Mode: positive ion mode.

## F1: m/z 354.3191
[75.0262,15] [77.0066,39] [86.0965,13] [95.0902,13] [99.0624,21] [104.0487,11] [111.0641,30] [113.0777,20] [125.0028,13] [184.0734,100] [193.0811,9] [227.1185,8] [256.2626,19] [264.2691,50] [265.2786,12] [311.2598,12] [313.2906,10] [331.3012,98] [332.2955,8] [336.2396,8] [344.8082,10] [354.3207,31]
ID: Small ions: 86.0965 C5H12N+. Eluted at 10.6 min.

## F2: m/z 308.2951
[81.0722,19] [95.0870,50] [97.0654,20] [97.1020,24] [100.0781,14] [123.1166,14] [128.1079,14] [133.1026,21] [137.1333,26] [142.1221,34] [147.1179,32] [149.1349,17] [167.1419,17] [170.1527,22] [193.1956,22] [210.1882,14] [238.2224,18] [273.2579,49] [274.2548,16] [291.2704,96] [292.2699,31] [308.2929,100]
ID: Neutral losses: NH3 to 291.2704. Small ions: 137.1333 C10H17+, 128.1079 C7H14NO+, 97.1020 C7H13+, 97.0654 C6H9O+. Eluted at 10.6 min.

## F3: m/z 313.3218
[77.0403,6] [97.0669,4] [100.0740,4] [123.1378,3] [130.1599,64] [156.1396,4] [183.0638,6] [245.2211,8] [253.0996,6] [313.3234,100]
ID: Likely formula C19H40N2O ([M+H]+, ion C19H41N2O+). (p = 0.72). Eluted at 10.7 min.
Structure candidates for C19H40N2O [M+H]+, most likely first: 1,1-dibutyl-3-decylurea, CCCCCCCCCCNC(=O)N(CCCC)CCCC (27%); something else (73%)
Annotated peaks: 130.1599 = C8H20N+ loss of C11H21NO; 156.1396 = C9H18NO+ loss of C10H23N; 313.3234 = C19H41N2O+ (precursor)

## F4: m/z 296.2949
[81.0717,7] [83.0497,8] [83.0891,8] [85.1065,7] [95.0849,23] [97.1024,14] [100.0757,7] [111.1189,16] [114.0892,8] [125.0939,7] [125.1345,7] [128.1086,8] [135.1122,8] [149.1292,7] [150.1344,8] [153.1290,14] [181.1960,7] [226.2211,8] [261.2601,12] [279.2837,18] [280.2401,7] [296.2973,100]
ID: The ion is C19H38NO+. Eluted at 10.7 min.

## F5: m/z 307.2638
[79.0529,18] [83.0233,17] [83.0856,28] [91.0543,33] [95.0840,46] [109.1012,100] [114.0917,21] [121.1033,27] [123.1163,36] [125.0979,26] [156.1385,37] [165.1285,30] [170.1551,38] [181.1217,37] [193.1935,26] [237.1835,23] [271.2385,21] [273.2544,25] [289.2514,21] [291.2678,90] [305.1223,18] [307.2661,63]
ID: The ion is C20H35O2+. Eluted at 10.7 min.

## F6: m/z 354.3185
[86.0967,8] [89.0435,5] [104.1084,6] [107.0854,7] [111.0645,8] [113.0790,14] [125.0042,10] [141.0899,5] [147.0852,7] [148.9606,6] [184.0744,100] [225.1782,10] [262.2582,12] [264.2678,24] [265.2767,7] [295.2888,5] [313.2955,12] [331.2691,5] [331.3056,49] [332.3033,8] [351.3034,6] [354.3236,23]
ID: Small ions: 107.0854 C8H11+, 86.0967 C5H12N+. Eluted at 10.7 min.

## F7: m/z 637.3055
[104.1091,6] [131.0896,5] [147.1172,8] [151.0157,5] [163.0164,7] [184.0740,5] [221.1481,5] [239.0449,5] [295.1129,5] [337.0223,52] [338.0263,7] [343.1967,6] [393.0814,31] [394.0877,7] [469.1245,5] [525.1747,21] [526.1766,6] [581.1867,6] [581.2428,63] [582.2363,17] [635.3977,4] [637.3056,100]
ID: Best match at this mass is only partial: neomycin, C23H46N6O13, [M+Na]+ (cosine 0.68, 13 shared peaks). Small ions: 147.1172 C11H15+. Eluted at 10.8 min.

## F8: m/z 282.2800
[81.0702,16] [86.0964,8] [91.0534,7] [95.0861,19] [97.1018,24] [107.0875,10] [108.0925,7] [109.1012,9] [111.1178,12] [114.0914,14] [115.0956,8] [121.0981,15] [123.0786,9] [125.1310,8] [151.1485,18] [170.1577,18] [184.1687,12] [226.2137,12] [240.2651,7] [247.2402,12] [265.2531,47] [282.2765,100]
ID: Tentative formulas, best first: C18H36NO+, score 0.80. The first would be C18H35NO as [M+H]+. Assuming C18H36NO+: main product ions: 265.2531 C18H33O+, 151.1485 C11H19+, 114.0914 C6H12NO+, 111.1178 C8H15+, 109.1012 C8H13+, 97.1018 C7H13+, 95.0861 C7H11+, 86.0964 C5H12N+, 81.0702 C6H9+. Eluted at 10.8 min.

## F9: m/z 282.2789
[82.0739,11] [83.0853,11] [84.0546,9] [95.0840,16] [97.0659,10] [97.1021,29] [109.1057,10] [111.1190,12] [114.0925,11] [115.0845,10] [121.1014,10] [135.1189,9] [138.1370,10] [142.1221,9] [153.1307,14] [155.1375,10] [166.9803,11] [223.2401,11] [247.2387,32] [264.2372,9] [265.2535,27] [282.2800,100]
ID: The ion is C18H36NO+. Eluted at 10.8 min.

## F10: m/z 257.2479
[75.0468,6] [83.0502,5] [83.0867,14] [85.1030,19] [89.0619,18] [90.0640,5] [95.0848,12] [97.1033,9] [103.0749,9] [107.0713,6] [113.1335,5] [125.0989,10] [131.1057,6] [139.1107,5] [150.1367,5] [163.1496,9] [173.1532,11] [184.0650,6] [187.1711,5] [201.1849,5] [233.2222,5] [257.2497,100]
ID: The ion is C16H33O2+. Eluted at 10.8 min.

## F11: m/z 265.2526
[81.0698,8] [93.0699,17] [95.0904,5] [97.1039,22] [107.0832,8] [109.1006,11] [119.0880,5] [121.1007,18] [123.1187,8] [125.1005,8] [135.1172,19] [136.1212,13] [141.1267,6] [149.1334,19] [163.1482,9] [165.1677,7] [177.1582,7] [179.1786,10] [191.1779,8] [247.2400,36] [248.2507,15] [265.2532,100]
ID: The ion is C18H33O+. This scan alone may not settle the call. Eluted at 11.0 min.

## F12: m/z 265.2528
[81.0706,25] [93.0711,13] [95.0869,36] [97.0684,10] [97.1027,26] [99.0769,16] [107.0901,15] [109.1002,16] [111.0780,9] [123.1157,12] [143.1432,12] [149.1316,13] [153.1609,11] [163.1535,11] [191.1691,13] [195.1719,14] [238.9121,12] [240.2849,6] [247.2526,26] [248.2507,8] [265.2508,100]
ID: Small ions: 95.0869 C7H11+, 93.0711 C7H9+, 81.0706 C6H9+. Eluted at 11.0 min.

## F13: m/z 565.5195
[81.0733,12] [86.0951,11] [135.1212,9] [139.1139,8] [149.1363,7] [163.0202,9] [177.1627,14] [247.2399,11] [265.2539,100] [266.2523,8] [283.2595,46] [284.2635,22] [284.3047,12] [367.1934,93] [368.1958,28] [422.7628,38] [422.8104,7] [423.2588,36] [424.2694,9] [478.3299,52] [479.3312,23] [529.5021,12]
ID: Neutral losses: 2 H2O to 529.5021. Eluted at 11.0 min.

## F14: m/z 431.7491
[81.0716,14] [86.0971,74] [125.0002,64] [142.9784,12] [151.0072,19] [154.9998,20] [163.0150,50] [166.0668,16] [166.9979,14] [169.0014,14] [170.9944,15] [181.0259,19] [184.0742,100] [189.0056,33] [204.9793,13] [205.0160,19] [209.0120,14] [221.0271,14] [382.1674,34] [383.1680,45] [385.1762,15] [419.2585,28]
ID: Small ions: 166.0668 C12H8N+, 86.0971 C5H12N+. Eluted at 11.1 min.

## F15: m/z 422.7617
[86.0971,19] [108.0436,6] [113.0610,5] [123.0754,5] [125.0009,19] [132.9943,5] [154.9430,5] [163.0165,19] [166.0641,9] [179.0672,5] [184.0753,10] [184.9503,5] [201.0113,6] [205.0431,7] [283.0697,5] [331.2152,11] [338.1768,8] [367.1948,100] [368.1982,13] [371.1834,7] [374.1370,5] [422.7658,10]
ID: Small ions: 113.0610 C6H9O2+, 86.0971 C5H12N+. Eluted at 11.1 min.

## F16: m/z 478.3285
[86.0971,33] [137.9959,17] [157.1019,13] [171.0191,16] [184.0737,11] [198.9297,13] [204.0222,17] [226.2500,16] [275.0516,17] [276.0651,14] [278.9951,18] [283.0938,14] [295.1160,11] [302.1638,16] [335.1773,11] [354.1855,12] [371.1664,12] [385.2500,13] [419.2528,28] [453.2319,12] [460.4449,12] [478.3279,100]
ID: Small ions: 157.1019 C12H13+, 86.0971 C5H12N+. Eluted at 11.2 min.

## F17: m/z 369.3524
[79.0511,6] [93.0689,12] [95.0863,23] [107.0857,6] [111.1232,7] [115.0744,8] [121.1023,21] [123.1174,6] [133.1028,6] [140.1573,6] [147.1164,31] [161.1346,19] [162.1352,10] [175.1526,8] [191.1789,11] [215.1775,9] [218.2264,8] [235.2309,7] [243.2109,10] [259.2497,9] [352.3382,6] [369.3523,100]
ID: The ion is C27H45+. Eluted at 11.3 min.

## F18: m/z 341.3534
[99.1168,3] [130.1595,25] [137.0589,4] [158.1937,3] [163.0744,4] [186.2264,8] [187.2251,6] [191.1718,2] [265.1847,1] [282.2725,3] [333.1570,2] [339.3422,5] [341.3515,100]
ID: Small ions: 130.1595 C8H20N+, 99.1168 C7H15+. Eluted at 11.3 min.

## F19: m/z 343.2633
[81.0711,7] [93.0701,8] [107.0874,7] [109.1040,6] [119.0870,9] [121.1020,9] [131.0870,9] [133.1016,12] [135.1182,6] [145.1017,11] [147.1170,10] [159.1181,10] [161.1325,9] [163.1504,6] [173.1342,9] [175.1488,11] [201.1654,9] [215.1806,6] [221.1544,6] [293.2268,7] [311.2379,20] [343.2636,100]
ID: Tentatively the lipid FA 22:6 methyl ester (C23H34O2, [M+H]+). (p = 0.53). Eluted at 11.4 min.
Annotated peaks: 81.0711 = C6H9+; 93.0701 = C7H9+; 119.0870 = C9H11+; 121.1020 = C9H13+; 131.0870 = C10H11+; 133.1016 = C10H13+; 135.1182 = C10H15+; 145.1017 = C11H13+ loss of C12H22O2; 147.1170 = C11H15+ loss of C12H20O2; 159.1181 = C12H15+ loss of C11H20O2; 161.1325 = C12H17+ loss of C11H18O2; 173.1342 = C13H17+ loss of C10H18O2; 175.1488 = C13H19+ loss of C10H16O2; 201.1654 = C15H21+ loss of C8H14O2; 215.1806 = C16H23+ loss of C7H12O2; 221.1544 = C14H21O2+ loss of C9H14; 293.2268 = C22H29+ loss of CH6O2; 311.2379 = C22H31O+ loss of CH4O; 343.2636 = C23H35O2+ (precursor)

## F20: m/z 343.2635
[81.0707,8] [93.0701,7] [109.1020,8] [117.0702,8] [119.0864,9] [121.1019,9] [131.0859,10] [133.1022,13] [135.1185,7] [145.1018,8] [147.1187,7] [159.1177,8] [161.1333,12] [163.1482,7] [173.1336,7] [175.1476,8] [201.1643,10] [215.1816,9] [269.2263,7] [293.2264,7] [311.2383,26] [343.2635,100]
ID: Tentatively the lipid FA 22:6 methyl ester (C23H34O2, [M+H]+). (p = 0.54). Eluted at 11.4 min.
Annotated peaks: 81.0707 = C6H9+; 93.0701 = C7H9+; 109.1020 = C8H13+; 117.0702 = C9H9+; 119.0864 = C9H11+; 121.1019 = C9H13+; 131.0859 = C10H11+; 133.1022 = C10H13+; 135.1185 = C10H15+; 145.1018 = C11H13+ loss of C12H22O2; 159.1177 = C12H15+ loss of C11H20O2; 161.1333 = C12H17+ loss of C11H18O2; 163.1482 = C12H19+ loss of C11H16O2; 173.1336 = C13H17+ loss of C10H18O2; 201.1643 = C15H21+ loss of C8H14O2; 215.1816 = C16H23+ loss of C7H12O2; 293.2264 = C22H29+ loss of CH6O2; 311.2383 = C22H31O+ loss of CH4O; 343.2635 = C23H35O2+ (precursor)

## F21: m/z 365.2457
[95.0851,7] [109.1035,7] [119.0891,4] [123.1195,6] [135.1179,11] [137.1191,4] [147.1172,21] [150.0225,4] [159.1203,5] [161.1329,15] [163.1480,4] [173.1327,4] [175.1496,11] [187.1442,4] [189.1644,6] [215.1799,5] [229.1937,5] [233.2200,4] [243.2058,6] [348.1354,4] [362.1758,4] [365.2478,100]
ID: Tentatively the lipid FA 22:6 methyl ester (C23H34O2, [M+Na]+). This ion alone may not settle the call. (p = 0.51). Eluted at 11.4 min.
Annotated peaks: 95.0851 = C7H11+; 135.1179 = C10H15+; 147.1172 = C11H15+; 161.1329 = C12H17+; 173.1327 = C13H17+ loss of C10H17NaO2; 175.1496 = C13H19+ loss of C10H15NaO2; 189.1644 = C14H21+ loss of C9H13NaO2; 215.1799 = C16H23+ loss of C7H11NaO2; 365.2478 = C23H34NaO2+ (precursor)

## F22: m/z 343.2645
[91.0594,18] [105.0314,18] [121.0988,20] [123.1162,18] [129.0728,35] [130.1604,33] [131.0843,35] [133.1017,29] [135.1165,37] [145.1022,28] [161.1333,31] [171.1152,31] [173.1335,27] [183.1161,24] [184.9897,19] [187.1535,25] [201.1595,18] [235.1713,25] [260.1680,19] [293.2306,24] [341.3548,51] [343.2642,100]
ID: The ion is C23H35O2+. This scan alone may not settle the call. Much of the strong signal is not assigned to this ion. Eluted at 11.4 min.

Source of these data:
Species: Mus musculus
Instrument: maXis 4G
Preparation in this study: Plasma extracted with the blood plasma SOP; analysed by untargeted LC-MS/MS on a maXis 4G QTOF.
Group: specific-pathogen-free mouse
Data set: Nobel twin study blood plasma
Keywords: blood, serum, twins, NAFLD, Cirrhosis
